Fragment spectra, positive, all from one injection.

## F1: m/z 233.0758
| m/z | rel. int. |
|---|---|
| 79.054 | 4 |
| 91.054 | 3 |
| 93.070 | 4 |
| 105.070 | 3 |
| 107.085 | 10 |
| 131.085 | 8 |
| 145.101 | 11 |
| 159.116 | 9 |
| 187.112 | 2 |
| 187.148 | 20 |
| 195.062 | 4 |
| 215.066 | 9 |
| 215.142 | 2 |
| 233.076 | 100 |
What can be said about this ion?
Precursor loses H2O to 215.066. Fragments with one fitting formula: 145.101 C11H13+, 131.085 C10H11+, 107.085 C8H11+, 105.070 C8H9+, 93.070 C7H9+, 79.054 C6H7+. tR 3.3 min.

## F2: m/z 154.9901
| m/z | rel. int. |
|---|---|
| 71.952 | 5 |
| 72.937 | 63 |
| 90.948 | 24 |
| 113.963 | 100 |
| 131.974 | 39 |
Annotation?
Likely inorganic or metal-containing ion. (p = 0.80). tR 3.1 min.

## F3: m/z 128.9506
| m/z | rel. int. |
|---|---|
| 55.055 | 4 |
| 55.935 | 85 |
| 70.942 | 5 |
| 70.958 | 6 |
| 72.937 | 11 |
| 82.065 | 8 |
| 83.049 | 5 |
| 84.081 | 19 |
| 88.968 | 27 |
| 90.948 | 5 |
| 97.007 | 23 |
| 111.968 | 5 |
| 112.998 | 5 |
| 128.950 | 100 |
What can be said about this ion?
Likely inorganic or metal-containing ion. (p = 0.80). tR 3.2 min.

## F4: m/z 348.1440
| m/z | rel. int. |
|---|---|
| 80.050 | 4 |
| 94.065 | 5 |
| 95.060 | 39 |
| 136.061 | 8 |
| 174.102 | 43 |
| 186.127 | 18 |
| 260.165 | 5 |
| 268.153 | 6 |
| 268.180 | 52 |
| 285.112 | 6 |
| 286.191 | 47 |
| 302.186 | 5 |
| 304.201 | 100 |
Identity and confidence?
The ion is C18H22NO6+. A better scan would help confirm this. Some main peaks are unassigned, so the spectrum may be mixed. tR 3.3 min.

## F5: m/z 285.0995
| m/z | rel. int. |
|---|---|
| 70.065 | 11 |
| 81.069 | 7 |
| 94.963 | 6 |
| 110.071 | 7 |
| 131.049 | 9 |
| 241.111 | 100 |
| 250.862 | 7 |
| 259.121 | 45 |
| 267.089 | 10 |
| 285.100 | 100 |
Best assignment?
Precursor loses H2O to 267.089, CO2 to 241.111. Fragments with one fitting formula: 110.071 C5H8N3+, 81.069 C6H9+, 70.065 C4H8N+. tR 3.4 min.

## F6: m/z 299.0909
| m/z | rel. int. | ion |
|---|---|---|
| 81.070 | 6 | C6H9+ |
| 84.056 | 6 |  |
| 84.081 | 6 |  |
| 143.016 | 4 |  |
| 156.113 | 29 |  |
| 242.802 | 5 |  |
| 253.083 | 6 |  |
| 266.057 | 38 | C16H10O4+• |
| 281.080 | 68 | C17H13O4+ (loss of H2O) |
| 299.090 | 100 | C17H15O5+ precursor |
Identity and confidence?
The ion is C17H15O5+. A better scan would help confirm this. (p = 0.97). tR 3.2 min.

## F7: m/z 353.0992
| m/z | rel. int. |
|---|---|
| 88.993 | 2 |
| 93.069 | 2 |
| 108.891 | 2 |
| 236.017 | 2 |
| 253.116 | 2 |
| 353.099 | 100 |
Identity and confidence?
Tentative composition C18H18NaO6+. This ion alone may not settle the call. tR 3.4 min.

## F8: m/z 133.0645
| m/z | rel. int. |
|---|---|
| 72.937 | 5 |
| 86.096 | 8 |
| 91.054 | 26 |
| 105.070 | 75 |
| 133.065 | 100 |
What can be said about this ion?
Precursor loses CO to 105.070, C2H2O to 91.054. Fragments with one fitting formula: 105.070 C8H9+, 91.054 C7H7+, 86.096 C5H12N+. Often a marker: 91.054 (benzyl or tropylium); isomers are possible. tR 3.3 min.

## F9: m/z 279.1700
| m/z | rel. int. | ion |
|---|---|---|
| 69.070 | 8 | C5H9+ |
| 84.081 | 10 | C5H10N+ |
| 86.096 | 100 | C5H12N+ |
| 120.080 | 4 | C8H10N+ |
Best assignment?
[M+H]+ of C15H22N2O3; a weak lead is H-Ile-Phe, CCC(C)C(N)C(=O)NC(Cc1ccccc1)C(=O)O or something close to it. Likely class: Carboxylic acids and derivatives. (p = 0.52). tR 3.2 min.
Chance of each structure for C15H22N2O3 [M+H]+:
- H-Ile-Phe, CCC(C)C(N)C(=O)NC(Cc1ccccc1)C(=O)O 15%
- H-Leu-Phe-OH, CC(C)CC(N)C(=O)NC(Cc1ccccc1)C(=O)O 4%
- other 81%

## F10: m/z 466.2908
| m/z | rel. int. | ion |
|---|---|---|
| 71.944 | 5 |  |
| 110.071 | 84 | C5H8N3+ |
| 156.077 | 76 | C6H10N3O2+ |
| 186.212 | 6 |  |
| 195.813 | 7 |  |
| 257.812 | 6 |  |
| 271.083 | 6 |  |
| 466.291 | 100 | C24H40N3O6+ precursor |
Annotation?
Ion C24H40N3O6+, likely [M+H]+ of C24H39N3O6; structure open. Likely class: Carboxylic acids and derivatives. A better scan would help confirm this. (p = 0.74). tR 3.5 min.

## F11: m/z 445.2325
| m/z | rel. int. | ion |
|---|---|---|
| 72.081 | 44 | C4H10N+ |
| 137.060 | 50 | C8H9O2+ |
| 179.070 | 7 | C10H11O3+ |
| 250.144 | 100 | C14H20NO3+ |
| 267.170 | 66 | C14H23N2O3+ |
| 320.112 | 6 | C16H18NO6+ |
| 445.232 | 25 | C24H33N2O6+ precursor |
What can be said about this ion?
[M+H]+ of C24H32N2O6; best candidate, uncertain: JBIR-94, COc1cc(CCC(=O)NCCCCNC(=O)CCc2ccc(O)c(OC)c2)ccc1O. Likely class: Phenols. (p = 0.69). tR 3.4 min.
Chance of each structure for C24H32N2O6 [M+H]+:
- JBIR-94, COc1cc(CCC(=O)NCCCCNC(=O)CCc2ccc(O)c(OC)c2)ccc1O 69%
- other 31%

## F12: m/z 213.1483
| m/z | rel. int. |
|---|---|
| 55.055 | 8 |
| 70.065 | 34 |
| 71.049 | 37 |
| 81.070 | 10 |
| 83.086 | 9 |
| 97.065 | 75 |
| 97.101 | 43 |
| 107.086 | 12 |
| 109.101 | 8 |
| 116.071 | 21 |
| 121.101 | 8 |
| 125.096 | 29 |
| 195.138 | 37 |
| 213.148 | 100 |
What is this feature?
Precursor loses H2O to 195.138. Fragments with one fitting formula: 125.096 C8H13O+, 121.101 C9H13+, 109.101 C8H13+, 107.086 C8H11+, 97.101 C7H13+, 97.065 C6H9O+, 83.086 C6H11+, 81.070 C6H9+, 71.049 C4H7O+, 55.055 C4H7+. tR 3.4 min.

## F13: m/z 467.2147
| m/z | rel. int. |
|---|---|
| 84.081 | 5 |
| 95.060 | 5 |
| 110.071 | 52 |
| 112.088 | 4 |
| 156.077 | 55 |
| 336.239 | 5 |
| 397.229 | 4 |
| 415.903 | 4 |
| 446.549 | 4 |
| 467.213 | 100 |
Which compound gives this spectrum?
The ion is C24H32N2NaO6+. This ion alone may not settle the call. tR 3.4 min.

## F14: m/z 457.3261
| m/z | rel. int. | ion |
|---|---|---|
| 71.086 | 9 | C5H11+ |
| 84.081 | 29 | C5H10N+ |
| 86.096 | 8 | C5H12N+ |
| 128.070 | 12 | C6H10NO2+ |
| 130.086 | 24 | C6H12NO2+ |
| 139.111 | 12 | C9H15O+ |
| 151.111 | 11 | C10H15O+ |
| 155.107 | 9 | C9H15O2+ |
| 165.127 | 10 | C11H17O+ |
| 173.117 | 8 | C9H17O3+ |
| 271.201 | 12 | C14H27N2O3+ |
| 275.199 | 22 |  |
| 293.210 | 100 | C18H29O3+ |
| 311.221 | 43 | C18H31O4+ |
What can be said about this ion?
Tentative composition C24H45N2O6+. A better scan would help confirm this. (p = 0.79). tR 3.4 min.

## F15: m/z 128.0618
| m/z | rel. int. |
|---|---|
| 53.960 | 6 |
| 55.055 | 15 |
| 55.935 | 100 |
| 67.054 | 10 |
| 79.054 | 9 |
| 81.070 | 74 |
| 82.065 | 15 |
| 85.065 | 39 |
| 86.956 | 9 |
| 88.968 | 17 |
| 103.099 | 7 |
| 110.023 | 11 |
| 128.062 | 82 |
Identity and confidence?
Fragments with one fitting formula: 67.054 C5H7+. tR 3.4 min.

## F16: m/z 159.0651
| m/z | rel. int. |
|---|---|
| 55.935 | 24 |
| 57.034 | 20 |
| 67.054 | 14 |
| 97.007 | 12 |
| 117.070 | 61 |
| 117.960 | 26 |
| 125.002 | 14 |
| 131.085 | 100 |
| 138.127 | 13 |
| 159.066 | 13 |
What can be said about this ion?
Tentative composition C7H11O4+. A better scan would help confirm this. tR 3.1 min.

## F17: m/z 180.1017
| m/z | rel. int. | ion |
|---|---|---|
| 56.965 | 4 |  |
| 97.991 | 4 |  |
| 105.070 | 3 | C8H9+ (loss of C2H5NO2) |
| 116.002 | 5 |  |
| 119.085 | 5 | C9H11+ (loss of CH3NO2) |
| 120.081 | 15 | C8H10N+ (loss of C2H4O2) |
| 121.088 | 4 | C8H11N+• |
| 134.012 | 5 |  |
| 138.091 | 20 | C8H12NO+ (loss of C2H2O) |
| 140.068 | 3 |  |
| 156.969 | 5 |  |
| 161.096 | 5 |  |
| 162.091 | 4 | C10H12NO+ (loss of H2O) |
| 180.101 | 100 | C10H14NO2+ precursor |
What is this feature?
The ion is C10H14NO2+. A better scan would help confirm this. (p = 0.97). tR 3.2 min.

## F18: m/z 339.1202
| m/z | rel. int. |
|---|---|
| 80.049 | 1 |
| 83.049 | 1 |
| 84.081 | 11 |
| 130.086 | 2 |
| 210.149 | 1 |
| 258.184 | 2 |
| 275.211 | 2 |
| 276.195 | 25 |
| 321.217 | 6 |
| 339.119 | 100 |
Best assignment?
Fragments with one fitting formula: 130.086 C6H12NO2+, 84.081 C5H10N+. Often a marker: 84.081 (lysine or pipecolate immonium); isomers are possible. tR 3.3 min.

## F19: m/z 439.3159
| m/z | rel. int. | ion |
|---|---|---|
| 61.044 | 2 |  |
| 84.081 | 27 | C5H10N+ |
| 92.874 | 2 |  |
| 110.071 | 3 |  |
| 130.086 | 6 | C6H12NO2+ |
| 138.127 | 5 | C9H16N+ |
| 292.226 | 23 | C18H30NO2+ |
| 310.236 | 44 | C18H32NO3+ |
| 312.178 | 3 |  |
| 331.268 | 3 |  |
| 394.295 | 17 | C23H40NO4+ (loss of CH3NO) |
| 409.478 | 3 |  |
| 439.317 | 100 | C24H43N2O5+ precursor |
Identity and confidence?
Tentative composition C24H43N2O5+. A better scan would help confirm this. (p = 0.73). tR 3.4 min.

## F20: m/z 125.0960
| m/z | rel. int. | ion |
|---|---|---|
| 55.018 | 12 | C3H3O+ (loss of C5H10) |
| 55.055 | 61 | C4H7+ (loss of C4H6O) |
| 56.965 | 7 |  |
| 67.055 | 13 | C5H7+ (loss of C3H6O) |
| 69.070 | 18 | C5H9+ (loss of C3H4O) |
| 79.054 | 23 | C6H7+ (loss of C2H6O) |
| 81.070 | 41 | C6H9+ (loss of C2H4O) |
| 83.049 | 12 | C5H7O+ (loss of C3H6) |
| 83.085 | 8 | C6H11+ (loss of C2H2O) |
| 84.960 | 85 |  |
| 97.101 | 34 | C7H13+ (loss of CO) |
| 102.970 | 14 |  |
| 107.085 | 19 | C8H11+ (loss of H2O) |
| 125.096 | 100 | C8H13O+ precursor |
What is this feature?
Ion C8H13O+, likely [M+H]+ of C8H12O; structure open. (p = 0.78). tR 3.2 min.

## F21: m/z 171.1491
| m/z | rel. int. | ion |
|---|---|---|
| 55.055 | 7 | C4H7+ |
| 72.044 | 51 | C3H6NO+ (loss of C6H13N) |
| 83.086 | 21 | C6H11+ (loss of C3H8N2O) |
| 88.953 | 6 |  |
| 89.071 | 87 | C3H9N2O+ (loss of C6H10) |
| 89.940 | 23 |  |
| 97.008 | 7 |  |
| 97.101 | 6 | C7H13+ (loss of C2H6N2O) |
| 125.961 | 8 |  |
| 129.069 | 7 |  |
| 130.966 | 44 |  |
| 143.086 | 6 |  |
| 148.977 | 70 |  |
| 171.149 | 100 | C9H19N2O+ precursor |
Which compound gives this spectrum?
[M+H]+ of C9H18N2O; best candidate, uncertain: 3-Cyclohexyl-1,1-dimethylurea, CN(C)C(=O)NC1CCCCC1. (p = 0.59). tR 3.2 min.
Chance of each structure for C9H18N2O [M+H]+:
- 3-Cyclohexyl-1,1-dimethylurea, CN(C)C(=O)NC1CCCCC1 59%
- other 41%

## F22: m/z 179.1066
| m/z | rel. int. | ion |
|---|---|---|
| 56.965 | 18 |  |
| 67.055 | 9 | C5H7+ |
| 91.054 | 27 | C7H7+ (loss of C4H8O2) |
| 97.991 | 6 |  |
| 105.070 | 25 | C8H9+ (loss of C3H6O2) |
| 113.060 | 7 | C6H9O2+ (loss of C5H6) |
| 117.070 | 7 | C9H9+ (loss of C2H6O2) |
| 119.049 | 17 | C8H7O+ (loss of C3H8O) |
| 119.085 | 27 | C9H11+ (loss of C2H4O2) |
| 133.101 | 67 | C10H13+ (loss of CH2O2) |
| 143.086 | 26 | C11H11+ (loss of 2 H2O) |
| 151.112 | 7 | C10H15O+ (loss of CO) |
| 161.096 | 100 | C11H13O+ (loss of H2O) |
| 179.106 | 67 | C11H15O2+ precursor |
What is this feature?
Ion C11H15O2+, likely [M+H]+ of C11H14O2; structure open. (p = 0.81). tR 3.2 min.

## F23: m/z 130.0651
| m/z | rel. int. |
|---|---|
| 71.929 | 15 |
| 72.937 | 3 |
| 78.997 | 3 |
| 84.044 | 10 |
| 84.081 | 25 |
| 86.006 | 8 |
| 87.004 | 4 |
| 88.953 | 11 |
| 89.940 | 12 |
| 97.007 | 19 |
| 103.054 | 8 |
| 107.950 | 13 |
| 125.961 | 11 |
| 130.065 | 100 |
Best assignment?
The ion is C9H8N+. A better scan would help confirm this. Some main peaks are unassigned, so the spectrum may be mixed. tR 3.2 min.

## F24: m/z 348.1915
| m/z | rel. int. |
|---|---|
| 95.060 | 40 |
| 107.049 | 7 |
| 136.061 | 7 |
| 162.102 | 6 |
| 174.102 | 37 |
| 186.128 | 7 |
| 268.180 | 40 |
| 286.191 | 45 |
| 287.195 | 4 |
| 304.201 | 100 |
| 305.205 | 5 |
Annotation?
Ranked ion formulas (unconfirmed): C18H26N3O4+ (76% of fragment height). The first would be C18H25N3O4 as [M+H]+. Under C18H26N3O4+: assigned ions: 304.201 C17H26N3O2+, 286.191 C17H24N3O+, 268.180 C17H22N3+, 186.128 C13H16N+, 174.102 C10H12N3+, 162.102 C9H12N3+, 107.049 C7H7O+, 95.060 C5H7N2+. Precursor loses CO2 to 304.201. tR 3.3 min.

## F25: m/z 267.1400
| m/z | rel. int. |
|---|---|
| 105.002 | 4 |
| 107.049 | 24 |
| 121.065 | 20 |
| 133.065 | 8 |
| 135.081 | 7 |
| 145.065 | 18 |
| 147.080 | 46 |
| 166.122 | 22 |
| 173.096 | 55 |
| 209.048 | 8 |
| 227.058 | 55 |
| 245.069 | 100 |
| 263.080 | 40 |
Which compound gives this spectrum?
Tentative composition C15H21O4+. What was isolated is the M+2 isotope of that ion. tR 3.2 min.

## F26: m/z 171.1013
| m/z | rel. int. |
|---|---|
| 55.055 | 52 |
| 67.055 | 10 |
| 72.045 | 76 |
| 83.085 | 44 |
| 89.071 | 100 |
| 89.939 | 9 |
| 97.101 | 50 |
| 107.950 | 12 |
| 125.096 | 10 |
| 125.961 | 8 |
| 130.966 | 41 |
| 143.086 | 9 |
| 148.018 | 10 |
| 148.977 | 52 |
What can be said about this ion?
The ion is C9H15O3+. tR 3.2 min.

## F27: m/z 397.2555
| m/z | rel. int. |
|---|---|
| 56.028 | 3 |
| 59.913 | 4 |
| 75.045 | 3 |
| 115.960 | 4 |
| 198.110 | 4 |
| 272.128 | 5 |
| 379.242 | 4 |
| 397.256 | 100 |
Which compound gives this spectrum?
Tentative composition C20H38NaO6+. A better scan would help confirm this. tR 3.3 min.

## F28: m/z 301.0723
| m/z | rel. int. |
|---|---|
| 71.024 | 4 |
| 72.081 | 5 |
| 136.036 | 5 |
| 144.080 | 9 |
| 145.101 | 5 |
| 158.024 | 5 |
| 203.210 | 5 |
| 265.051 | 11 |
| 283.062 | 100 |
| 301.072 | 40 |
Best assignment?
Ranked ion formulas (unconfirmed): C16H14ClN2O2+ (80% of fragment height). Precursor loses H2O to 283.062, 2 H2O to 265.051. Fragments with one fitting formula: 144.080 C10H10N+, 72.081 C4H10N+. tR 3.4 min.

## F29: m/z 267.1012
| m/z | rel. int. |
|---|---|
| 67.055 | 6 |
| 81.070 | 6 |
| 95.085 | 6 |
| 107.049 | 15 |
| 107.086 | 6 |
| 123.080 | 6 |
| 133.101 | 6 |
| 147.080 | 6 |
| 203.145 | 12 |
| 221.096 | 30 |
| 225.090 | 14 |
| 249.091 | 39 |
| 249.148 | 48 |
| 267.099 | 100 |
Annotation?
Precursor loses H2O to 249.091, C2H2O to 225.090, CH2O2 to 221.096. Fragments with one fitting formula: 107.086 C8H11+, 107.049 C7H7O+, 95.085 C7H11+, 81.070 C6H9+, 67.055 C5H7+. tR 3.4 min.

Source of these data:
Sample origin: Mus musculus
MS platform: Q Exactive
Preparation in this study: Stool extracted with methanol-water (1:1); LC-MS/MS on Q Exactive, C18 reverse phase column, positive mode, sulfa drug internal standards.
Sample metadata: extract: methanol-water (1:1); sleep: sleep deprivation; method: C18 reverse phase, positive mode, Q Exactive; strain: C57BL/6N; time: necropsy; latitude and longitude as deposited: 42.06 N, 87.67 W; material: stool; treatment: MV
Project: ONR Primary - Stool
Keywords: sleep, GNPS, ONR, Stool, Metabolomics
